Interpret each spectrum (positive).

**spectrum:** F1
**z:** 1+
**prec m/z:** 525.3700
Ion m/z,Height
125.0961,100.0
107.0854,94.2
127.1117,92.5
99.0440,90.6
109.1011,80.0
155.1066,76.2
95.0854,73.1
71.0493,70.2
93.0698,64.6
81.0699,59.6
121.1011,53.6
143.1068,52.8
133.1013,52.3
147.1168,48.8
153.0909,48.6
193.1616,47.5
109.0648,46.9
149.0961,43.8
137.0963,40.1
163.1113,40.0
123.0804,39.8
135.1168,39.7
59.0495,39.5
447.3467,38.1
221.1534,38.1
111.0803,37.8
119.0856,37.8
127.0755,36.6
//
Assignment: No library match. Tentative formulas, best first: C37H49O2+, score 0.26. Small ions: 147.1168 C11H15+, 135.1168 C10H15+, 133.1013 C10H13+, 119.0856 C9H11+, 109.1011 C8H13+, 107.0854 C8H11+, 95.0854 C7H11+, 93.0698 C7H9+, 81.0699 C6H9+, 59.0495 C3H7O+. Retention 5.0 min.

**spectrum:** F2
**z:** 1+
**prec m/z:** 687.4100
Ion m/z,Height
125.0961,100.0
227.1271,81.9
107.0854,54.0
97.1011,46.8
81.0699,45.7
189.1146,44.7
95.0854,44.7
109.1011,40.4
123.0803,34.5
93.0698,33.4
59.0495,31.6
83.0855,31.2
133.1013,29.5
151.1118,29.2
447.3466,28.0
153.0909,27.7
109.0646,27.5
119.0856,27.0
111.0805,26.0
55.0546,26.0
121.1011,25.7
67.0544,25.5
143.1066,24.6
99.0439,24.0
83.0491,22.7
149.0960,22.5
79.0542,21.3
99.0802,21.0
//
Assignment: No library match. Tentative formulas, best first: C39H59O10+, score 0.17. Small ions: 133.1013 C10H13+, 119.0856 C9H11+, 109.1011 C8H13+, 107.0854 C8H11+, 97.1011 C7H13+, 93.0698 C7H9+, 83.0855 C6H11+, 81.0699 C6H9+, 79.0542 C6H7+, 67.0544 C5H7+, 59.0495 C3H7O+, 55.0546 C4H7+. Retention 5.1 min.

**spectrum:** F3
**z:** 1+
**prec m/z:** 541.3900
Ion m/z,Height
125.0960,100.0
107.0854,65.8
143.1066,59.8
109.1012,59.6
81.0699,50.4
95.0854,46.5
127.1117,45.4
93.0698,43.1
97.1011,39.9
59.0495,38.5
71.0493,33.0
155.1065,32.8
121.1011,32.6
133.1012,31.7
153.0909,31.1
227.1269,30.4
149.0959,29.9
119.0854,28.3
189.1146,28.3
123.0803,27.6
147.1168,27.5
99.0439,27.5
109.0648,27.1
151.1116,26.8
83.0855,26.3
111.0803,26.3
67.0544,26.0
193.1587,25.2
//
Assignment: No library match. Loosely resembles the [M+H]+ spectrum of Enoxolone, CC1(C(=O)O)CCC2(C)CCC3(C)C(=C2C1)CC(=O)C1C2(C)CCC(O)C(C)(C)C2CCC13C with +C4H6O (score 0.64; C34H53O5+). Tentative formulas, best first: C34H53O5+, score 0.21. Small ions: 147.1168 C11H15+, 133.1012 C10H13+, 119.0854 C9H11+, 109.1012 C8H13+, 97.1011 C7H13+, 93.0698 C7H9+, 83.0855 C6H11+, 81.0699 C6H9+, 67.0544 C5H7+, 59.0495 C3H7O+. Retention 5.1 min.

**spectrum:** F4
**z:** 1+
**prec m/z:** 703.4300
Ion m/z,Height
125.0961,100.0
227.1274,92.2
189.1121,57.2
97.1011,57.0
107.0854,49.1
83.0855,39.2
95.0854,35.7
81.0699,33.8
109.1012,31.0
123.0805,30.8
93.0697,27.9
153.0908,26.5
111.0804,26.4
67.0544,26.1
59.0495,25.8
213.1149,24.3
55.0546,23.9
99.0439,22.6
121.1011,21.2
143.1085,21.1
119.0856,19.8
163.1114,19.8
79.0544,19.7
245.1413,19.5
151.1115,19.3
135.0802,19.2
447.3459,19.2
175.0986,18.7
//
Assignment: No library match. No formula scored well. Small ions: 119.0856 C9H11+, 109.1012 C8H13+, 97.1011 C7H13+, 83.0855 C6H11+, 81.0699 C6H9+, 79.0544 C6H7+, 67.0544 C5H7+, 59.0495 C3H7O+, 55.0546 C4H7+. Retention 5.1 min.

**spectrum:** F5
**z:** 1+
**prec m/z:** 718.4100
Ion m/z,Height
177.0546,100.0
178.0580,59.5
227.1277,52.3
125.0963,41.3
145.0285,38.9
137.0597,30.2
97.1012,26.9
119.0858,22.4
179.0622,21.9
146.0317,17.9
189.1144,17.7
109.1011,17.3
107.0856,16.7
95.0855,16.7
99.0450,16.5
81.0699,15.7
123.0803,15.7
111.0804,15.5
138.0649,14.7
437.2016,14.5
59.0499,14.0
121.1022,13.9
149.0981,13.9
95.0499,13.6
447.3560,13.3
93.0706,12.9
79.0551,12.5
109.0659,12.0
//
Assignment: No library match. No formula scored well. Small ions: 119.0858 C9H11+, 109.1011 C8H13+, 109.0659 C7H9O+, 107.0856 C8H11+, 99.0450 C5H7O2+, 97.1012 C7H13+, 95.0855 C7H11+, 93.0706 C7H9+, 81.0699 C6H9+, 79.0551 C6H7+, 59.0499 C3H7O+. Retention 4.8 min.

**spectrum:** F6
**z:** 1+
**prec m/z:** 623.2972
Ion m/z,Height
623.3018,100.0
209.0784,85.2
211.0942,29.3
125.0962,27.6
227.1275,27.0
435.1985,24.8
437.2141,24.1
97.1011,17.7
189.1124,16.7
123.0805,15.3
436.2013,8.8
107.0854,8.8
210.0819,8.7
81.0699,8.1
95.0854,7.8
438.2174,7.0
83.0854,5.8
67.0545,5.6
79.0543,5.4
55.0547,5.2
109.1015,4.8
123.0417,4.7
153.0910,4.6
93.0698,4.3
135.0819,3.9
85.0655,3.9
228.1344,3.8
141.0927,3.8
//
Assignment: Ion formula probably C30H48NaO12+. Retention 4.7 min.
Peak formulas, by exact mass: 55.0547 C4H7+; 67.0545 C5H7+; 79.0543 C6H7+; 81.0699 C6H9+; 83.0854 C6H11+; 85.0655 C5H9O+; 93.0698 C7H9+; 95.0854 C7H11+; 97.1011 C7H13+; 107.0854 C8H11+; 109.1015 C8H13+; 123.0417 C5H8NaO2+; 153.0910 C9H13O2+; 189.1124 C9H17O4+; 209.0784 C9H14NaO4+; 211.0942 C9H16NaO4+; 227.1275 C12H19O4+; 623.3018 C30H48NaO12+ precursor

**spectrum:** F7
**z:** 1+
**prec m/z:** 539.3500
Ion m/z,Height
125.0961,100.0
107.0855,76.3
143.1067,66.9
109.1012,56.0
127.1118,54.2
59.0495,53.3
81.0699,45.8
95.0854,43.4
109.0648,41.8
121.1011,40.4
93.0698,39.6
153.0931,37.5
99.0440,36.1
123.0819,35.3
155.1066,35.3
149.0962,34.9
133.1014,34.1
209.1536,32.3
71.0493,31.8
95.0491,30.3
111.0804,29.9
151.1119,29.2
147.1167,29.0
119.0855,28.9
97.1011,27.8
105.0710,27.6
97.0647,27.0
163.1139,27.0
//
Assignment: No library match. Tentative formulas, best first: C37H47O3+, score 0.15. Small ions: 147.1167 C11H15+, 133.1014 C10H13+, 119.0855 C9H11+, 109.1012 C8H13+, 107.0855 C8H11+, 97.1011 C7H13+, 93.0698 C7H9+, 81.0699 C6H9+, 59.0495 C3H7O+. Retention 4.8 min.

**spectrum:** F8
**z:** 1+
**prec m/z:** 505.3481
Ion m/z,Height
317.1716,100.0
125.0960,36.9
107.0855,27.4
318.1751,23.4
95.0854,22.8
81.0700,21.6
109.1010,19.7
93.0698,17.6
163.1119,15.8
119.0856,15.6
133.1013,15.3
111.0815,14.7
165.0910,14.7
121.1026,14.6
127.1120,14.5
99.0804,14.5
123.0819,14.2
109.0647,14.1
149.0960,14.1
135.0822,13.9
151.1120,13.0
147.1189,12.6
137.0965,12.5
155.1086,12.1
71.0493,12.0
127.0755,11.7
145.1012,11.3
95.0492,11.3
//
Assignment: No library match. No formula scored well. Small ions: 145.1012 C11H13+, 133.1013 C10H13+, 119.0856 C9H11+, 111.0815 C7H11O+, 109.1010 C8H13+, 107.0855 C8H11+, 95.0854 C7H11+, 93.0698 C7H9+, 81.0700 C6H9+. Retention 4.7 min.

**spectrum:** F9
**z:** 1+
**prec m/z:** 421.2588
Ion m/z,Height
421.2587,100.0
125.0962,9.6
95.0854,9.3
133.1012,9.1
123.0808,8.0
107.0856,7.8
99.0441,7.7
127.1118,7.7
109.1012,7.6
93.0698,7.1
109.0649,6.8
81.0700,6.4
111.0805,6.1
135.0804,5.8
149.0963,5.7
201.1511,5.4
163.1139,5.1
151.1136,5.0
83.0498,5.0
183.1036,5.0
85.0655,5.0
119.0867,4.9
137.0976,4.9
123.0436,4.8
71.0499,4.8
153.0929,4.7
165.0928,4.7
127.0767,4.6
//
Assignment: Ion formula probably C24H37O6+. This ion alone may not settle the call. Retention 4.4 min.
Peak formulas, by exact mass: 71.0499 C4H7O+; 81.0700 C6H9+; 83.0498 C5H7O+; 85.0655 C5H9O+; 93.0698 C7H9+; 95.0854 C7H11+; 99.0441 C5H7O2+; 107.0856 C8H11+; 109.0649 C7H9O+; 109.1012 C8H13+; 111.0805 C7H11O+; 119.0867 C9H11+; 123.0436 C7H7O2+; 127.0767 C7H11O2+; 127.1118 C8H15O+; 133.1012 C10H13+; 137.0976 C9H13O+; 421.2587 C24H37O6+ precursor

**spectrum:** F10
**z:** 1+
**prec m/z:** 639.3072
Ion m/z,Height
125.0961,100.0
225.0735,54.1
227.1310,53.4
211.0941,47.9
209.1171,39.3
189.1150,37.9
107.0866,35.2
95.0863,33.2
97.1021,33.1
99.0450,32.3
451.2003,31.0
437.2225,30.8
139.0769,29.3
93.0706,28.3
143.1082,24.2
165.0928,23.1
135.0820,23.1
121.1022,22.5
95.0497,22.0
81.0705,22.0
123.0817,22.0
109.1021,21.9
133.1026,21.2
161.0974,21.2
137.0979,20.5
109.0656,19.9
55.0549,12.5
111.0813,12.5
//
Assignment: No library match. No formula scored well. Small ions: 109.1021 C8H13+, 107.0866 C8H11+, 99.0450 C5H7O2+, 97.1021 C7H13+, 95.0863 C7H11+, 93.0706 C7H9+, 81.0705 C6H9+, 55.0549 C4H7+. Retention 4.4 min.

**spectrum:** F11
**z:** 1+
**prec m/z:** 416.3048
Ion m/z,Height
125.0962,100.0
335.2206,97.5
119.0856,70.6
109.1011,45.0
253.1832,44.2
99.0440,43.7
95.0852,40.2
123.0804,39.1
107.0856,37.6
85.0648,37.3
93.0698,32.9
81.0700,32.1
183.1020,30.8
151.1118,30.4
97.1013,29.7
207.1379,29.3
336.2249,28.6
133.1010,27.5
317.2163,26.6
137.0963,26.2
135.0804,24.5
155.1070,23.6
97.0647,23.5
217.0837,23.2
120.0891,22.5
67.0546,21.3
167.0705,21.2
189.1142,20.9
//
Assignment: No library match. No formula scored well. Small ions: 119.0856 C9H11+, 109.1011 C8H13+, 107.0856 C8H11+, 97.1013 C7H13+, 93.0698 C7H9+, 81.0700 C6H9+, 67.0546 C5H7+. Retention 4.6 min.

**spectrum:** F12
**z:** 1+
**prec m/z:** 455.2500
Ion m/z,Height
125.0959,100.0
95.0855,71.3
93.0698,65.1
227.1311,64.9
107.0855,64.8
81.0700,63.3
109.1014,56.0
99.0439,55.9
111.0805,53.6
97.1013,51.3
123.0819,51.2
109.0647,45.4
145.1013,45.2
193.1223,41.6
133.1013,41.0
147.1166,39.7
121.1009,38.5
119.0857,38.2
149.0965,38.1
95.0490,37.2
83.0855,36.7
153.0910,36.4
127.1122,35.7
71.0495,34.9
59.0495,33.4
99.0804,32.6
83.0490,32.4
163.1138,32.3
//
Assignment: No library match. Tentative formulas, best first: C20H39O11+, score 0.24. Small ions: 145.1013 C11H13+, 133.1013 C10H13+, 119.0857 C9H11+, 109.1014 C8H13+, 107.0855 C8H11+, 97.1013 C7H13+, 95.0855 C7H11+, 93.0698 C7H9+, 83.0855 C6H11+, 81.0700 C6H9+, 59.0495 C3H7O+. Retention 4.7 min.

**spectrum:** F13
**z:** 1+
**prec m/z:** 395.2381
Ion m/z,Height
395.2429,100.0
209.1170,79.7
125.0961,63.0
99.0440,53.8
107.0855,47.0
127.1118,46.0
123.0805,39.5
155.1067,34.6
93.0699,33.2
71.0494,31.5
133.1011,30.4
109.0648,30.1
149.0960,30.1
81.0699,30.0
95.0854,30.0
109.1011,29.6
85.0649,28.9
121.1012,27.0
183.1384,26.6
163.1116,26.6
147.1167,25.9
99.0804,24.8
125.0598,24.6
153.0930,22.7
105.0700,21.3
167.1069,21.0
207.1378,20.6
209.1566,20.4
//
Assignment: Ion formula probably C22H35O6+. Retention 4.3 min.
Peak formulas, by exact mass: 71.0494 C4H7O+; 81.0699 C6H9+; 85.0649 C5H9O+; 93.0699 C7H9+; 95.0854 C7H11+; 99.0440 C5H7O2+; 99.0804 C6H11O+; 105.0700 C8H9+; 107.0855 C8H11+; 109.0648 C7H9O+; 109.1011 C8H13+; 125.0598 C7H9O2+; 127.1118 C8H15O+; 133.1011 C10H13+; 147.1167 C11H15+; 155.1067 C9H15O2+; 163.1116 C11H15O+; 167.1069 C10H15O2+; 183.1384 C11H19O2+; 207.1378 C13H19O2+; 209.1170 C12H17O3+; 395.2429 C22H35O6+ precursor

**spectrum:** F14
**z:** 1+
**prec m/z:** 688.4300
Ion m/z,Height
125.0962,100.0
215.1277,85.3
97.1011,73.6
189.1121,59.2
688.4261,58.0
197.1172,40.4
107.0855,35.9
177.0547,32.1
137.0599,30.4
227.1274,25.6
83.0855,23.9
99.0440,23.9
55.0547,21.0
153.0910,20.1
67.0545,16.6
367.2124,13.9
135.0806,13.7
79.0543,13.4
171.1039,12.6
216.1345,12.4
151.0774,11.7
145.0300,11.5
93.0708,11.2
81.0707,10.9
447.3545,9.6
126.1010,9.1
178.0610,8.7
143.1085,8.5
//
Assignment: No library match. Tentative formulas, best first: C32H66NO12S+, score 0.14. Small ions: 107.0855 C8H11+, 97.1011 C7H13+, 93.0708 C7H9+, 83.0855 C6H11+, 81.0707 C6H9+, 79.0543 C6H7+, 67.0545 C5H7+, 55.0547 C4H7+. Retention 4.1 min.

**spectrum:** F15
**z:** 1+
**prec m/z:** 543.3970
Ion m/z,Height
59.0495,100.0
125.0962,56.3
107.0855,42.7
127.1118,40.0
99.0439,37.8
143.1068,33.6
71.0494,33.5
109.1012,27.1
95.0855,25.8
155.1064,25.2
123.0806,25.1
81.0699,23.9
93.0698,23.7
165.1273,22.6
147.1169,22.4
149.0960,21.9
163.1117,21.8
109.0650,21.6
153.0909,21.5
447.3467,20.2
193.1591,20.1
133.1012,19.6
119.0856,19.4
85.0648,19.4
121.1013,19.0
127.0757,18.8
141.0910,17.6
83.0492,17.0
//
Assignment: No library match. No formula scored well. Small ions: 147.1169 C11H15+, 133.1012 C10H13+, 119.0856 C9H11+, 109.1012 C8H13+, 107.0855 C8H11+, 95.0855 C7H11+, 93.0698 C7H9+, 81.0699 C6H9+, 59.0495 C3H7O+. Retention 4.5 min.

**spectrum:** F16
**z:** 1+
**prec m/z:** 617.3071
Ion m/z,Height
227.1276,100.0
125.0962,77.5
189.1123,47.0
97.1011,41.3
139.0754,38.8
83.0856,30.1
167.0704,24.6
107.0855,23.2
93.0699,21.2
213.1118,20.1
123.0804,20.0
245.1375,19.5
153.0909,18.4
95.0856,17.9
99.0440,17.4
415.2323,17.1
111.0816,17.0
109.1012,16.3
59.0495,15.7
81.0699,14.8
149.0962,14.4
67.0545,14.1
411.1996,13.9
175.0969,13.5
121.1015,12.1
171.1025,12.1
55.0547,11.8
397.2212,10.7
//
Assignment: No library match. No formula scored well. Small ions: 111.0816 C7H11O+, 109.1012 C8H13+, 107.0855 C8H11+, 97.1011 C7H13+, 95.0856 C7H11+, 93.0699 C7H9+, 83.0856 C6H11+, 81.0699 C6H9+, 67.0545 C5H7+, 59.0495 C3H7O+, 55.0547 C4H7+. Retention 4.4 min.

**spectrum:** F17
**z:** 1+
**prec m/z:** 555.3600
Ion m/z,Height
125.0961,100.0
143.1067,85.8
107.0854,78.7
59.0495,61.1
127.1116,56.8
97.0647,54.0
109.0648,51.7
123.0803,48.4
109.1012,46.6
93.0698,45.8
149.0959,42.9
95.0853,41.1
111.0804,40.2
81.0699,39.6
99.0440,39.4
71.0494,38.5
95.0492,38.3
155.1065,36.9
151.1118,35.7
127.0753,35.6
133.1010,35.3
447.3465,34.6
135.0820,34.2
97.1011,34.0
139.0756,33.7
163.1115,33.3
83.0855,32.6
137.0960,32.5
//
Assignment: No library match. No formula scored well. Small ions: 133.1010 C10H13+, 109.1012 C8H13+, 97.1011 C7H13+, 93.0698 C7H9+, 83.0855 C6H11+, 81.0699 C6H9+, 59.0495 C3H7O+. Retention 4.1 min.

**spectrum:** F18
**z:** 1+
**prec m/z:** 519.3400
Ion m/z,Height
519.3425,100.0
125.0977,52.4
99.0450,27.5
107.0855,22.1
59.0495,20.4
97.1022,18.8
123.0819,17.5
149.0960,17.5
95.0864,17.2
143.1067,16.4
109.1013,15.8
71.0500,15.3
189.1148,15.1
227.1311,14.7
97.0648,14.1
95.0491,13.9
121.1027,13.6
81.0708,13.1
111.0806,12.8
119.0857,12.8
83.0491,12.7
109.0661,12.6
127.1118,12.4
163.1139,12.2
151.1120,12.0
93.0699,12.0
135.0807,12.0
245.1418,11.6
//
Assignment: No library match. No formula scored well. Small ions: 119.0857 C9H11+, 109.1013 C8H13+, 109.0661 C7H9O+, 107.0855 C8H11+, 99.0450 C5H7O2+, 97.1022 C7H13+, 95.0864 C7H11+, 93.0699 C7H9+, 81.0708 C6H9+, 59.0495 C3H7O+. Retention 4.3 min.

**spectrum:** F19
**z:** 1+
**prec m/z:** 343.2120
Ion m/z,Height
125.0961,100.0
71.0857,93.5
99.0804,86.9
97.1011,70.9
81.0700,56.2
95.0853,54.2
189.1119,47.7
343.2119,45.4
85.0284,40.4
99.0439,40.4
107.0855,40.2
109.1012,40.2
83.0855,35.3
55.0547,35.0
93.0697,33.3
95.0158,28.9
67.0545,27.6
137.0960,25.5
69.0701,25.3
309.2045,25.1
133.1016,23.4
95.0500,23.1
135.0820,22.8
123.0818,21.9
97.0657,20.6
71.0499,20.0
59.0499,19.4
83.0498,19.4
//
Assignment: Ion formula probably C18H31O6+. This scan alone may not settle the call. Retention 4.5 min.
Peak formulas, by exact mass: 55.0547 C4H7+; 59.0499 C3H7O+; 67.0545 C5H7+; 69.0701 C5H9+; 71.0499 C4H7O+; 71.0857 C5H11+; 81.0700 C6H9+; 83.0498 C5H7O+; 83.0855 C6H11+; 85.0284 C4H5O2+; 93.0697 C7H9+; 95.0500 C6H7O+; 95.0853 C7H11+; 97.0657 C6H9O+; 97.1011 C7H13+; 99.0439 C5H7O2+; 99.0804 C6H11O+; 107.0855 C8H11+; 109.1012 C8H13+; 133.1016 C10H13+; 137.0960 C9H13O+; 189.1119 C9H17O4+; 343.2119 C18H31O6+ precursor

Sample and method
Organism or sample type: Homo sapiens
Acquired on: Q Exactive
Preparation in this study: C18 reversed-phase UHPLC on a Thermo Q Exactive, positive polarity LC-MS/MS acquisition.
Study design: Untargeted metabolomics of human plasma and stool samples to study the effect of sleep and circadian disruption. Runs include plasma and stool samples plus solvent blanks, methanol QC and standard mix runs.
Method: C18 RP-UHPLC, positive mode, Q Exactive
Material: feces
Dataset: ONR HumanStudy
